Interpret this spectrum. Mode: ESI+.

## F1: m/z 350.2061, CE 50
strong (>30%): 120.081 [C8H10N+] 173.128 [C8H17N2O2+] 72.081 [C4H10N+] 350.205 [C16H29N3NaO4+ precursor]
medium (5-30%): 74.060 [C3H8NO+] 237.122 [C12H17N2O3+] 251.138 191.117 [C11H15N2O+] 128.107 [C7H14NO+] 84.044 [C4H6NO+] 101.071 [C4H9N2O+] 56.050 [C3H6N+] 154.083 [C6H13NNaO2+] 86.096 [C5H12N+]
What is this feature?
Best ion formula, uncertain: C16H29N3NaO4+. (p = 0.68) The spectrum may be mixed. Observed at 2.8 min.
Structure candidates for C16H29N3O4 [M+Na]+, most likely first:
  Pro-Val-Ile, CCC(C)C(NC(=O)C(NC(=O)C1CCCN1)C(C)C)C(=O)O (0.07)
  Diprotin B, CC(C)CC(NC(=O)C1CCCN1C(=O)C(N)C(C)C)C(=O)O (0.05)
  not listed (0.88)

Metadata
Organism: Escherichia coli
Instrument: Thermo Orbitrap Exploris 240
Sample: time: 2 h; strain: clinical isolate; material: culture supernatant; dose: 4x MIC
Project: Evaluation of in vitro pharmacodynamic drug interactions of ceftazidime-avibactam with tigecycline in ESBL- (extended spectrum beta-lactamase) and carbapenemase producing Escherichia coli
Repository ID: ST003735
